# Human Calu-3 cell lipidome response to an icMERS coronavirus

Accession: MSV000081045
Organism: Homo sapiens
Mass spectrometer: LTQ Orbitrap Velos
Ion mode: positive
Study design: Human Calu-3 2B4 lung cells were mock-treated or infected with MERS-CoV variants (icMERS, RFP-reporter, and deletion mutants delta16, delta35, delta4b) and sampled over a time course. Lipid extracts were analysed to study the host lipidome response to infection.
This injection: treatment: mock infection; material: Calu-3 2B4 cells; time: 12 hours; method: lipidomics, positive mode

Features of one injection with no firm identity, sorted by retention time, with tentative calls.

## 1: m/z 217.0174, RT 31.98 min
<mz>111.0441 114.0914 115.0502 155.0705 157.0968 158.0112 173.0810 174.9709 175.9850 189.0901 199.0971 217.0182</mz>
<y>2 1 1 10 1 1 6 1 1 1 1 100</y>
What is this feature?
Low-mass fragments fit 111.0441 C6H7O2+.

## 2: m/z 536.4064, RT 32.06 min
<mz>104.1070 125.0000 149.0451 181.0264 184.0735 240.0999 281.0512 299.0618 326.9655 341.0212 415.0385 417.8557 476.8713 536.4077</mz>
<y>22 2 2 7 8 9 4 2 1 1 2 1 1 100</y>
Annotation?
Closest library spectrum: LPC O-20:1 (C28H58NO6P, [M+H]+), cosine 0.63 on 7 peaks; too weak to name it. Low-mass fragments fit 104.1070 C5H14NO+. Commonly read as 104.1070 (choline), though other structures fit.

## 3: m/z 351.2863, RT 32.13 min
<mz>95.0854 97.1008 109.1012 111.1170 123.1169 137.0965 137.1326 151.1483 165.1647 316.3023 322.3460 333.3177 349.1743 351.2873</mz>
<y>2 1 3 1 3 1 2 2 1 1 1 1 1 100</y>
<assignment>"C7H11+" "C7H13+" "C8H13+" "C8H15+" "C9H15+" "C9H13O+" "C10H17+" "C11H19+" "C12H21+" "" "" "" "" "C20H40NaO3+ precursor"</assignment>
Best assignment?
Tentative composition C20H40NaO3+. This ion alone may not settle the call.

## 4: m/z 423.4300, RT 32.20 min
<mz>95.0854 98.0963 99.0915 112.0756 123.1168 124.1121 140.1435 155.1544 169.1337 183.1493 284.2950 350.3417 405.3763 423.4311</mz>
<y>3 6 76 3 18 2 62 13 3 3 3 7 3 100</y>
<assignment>"" "C6H12N+" "C5H11N2+" "" "C9H15+" "" "C9H18N+" "C9H19N2+" "C9H17N2O+" "C10H19N2O+" "" "C23H44NO+" "" "C27H55N2O+ precursor"</assignment>
Best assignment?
[M+H]+ of C27H54N2O; a weak lead is N-(2,2,6,6-tetramethylpiperidin-4-yl)octadecanamide, CCCCCCCCCCCCCCCCCC(=O)NC1CC(C)(C)NC(C)(C)C1 or something close to it.
Candidates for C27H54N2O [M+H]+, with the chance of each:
- 65% N-(2,2,6,6-tetramethylpiperidin-4-yl)octadecanamide, CCCCCCCCCCCCCCCCCC(=O)NC1CC(C)(C)NC(C)(C)C1
- 35% not listed

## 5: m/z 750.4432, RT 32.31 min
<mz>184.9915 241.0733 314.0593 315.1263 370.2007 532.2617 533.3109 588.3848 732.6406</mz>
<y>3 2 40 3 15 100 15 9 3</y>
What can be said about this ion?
Tentative composition C44H61N3NaO6+. This scan alone may not settle the call.

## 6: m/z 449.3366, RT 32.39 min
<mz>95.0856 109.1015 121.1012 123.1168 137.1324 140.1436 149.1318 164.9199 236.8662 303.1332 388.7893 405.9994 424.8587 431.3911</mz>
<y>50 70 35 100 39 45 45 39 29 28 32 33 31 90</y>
<assignment>"C7H11+" "C8H13+" "C9H13+" "C9H15+" "C10H17+" "C9H18N+" "C11H17+" "" "" "" "" "" "" ""</assignment>
Best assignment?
Tentative composition C26H45N2O4+.

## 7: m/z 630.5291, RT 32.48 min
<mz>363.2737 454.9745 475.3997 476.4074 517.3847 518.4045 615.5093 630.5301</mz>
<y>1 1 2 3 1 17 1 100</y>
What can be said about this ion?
Ranked ion formulas (unconfirmed): C36H72NO7+ (84% of fragment height). If C36H72NO7+: fragment formulas: 518.4045 C28H56NO7+, 475.3997 C27H55O6+, 363.2737 C19H39O6+.

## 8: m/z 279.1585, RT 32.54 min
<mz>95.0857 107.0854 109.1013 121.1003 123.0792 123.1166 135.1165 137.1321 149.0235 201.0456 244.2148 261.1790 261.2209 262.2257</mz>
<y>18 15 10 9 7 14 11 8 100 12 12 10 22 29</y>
<assignment>"C7H11+" "C8H11+" "C8H13+" "C9H13+" "" "C9H15+" "C10H15+" "C10H17+" "C8H5O3+" "" "" "" "" ""</assignment>
What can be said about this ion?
C16H23O4+; most likely C16H22O4 as [M+H]+. No structure assigned. Likely class: Benzene and substituted derivatives. This scan alone may not settle the call.
Candidates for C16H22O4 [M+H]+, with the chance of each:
- 29% Dibutyl phthalate, CCCCOC(=O)c1ccccc1C(=O)OCCCC
- 6% Diisobutyl phthalate, CC(C)COC(=O)c1ccccc1C(=O)OCC(C)C
- 5% Octyl hydrogen phthalate, CCCCCCCCOC(=O)c1ccccc1C(=O)O
- 60% not listed
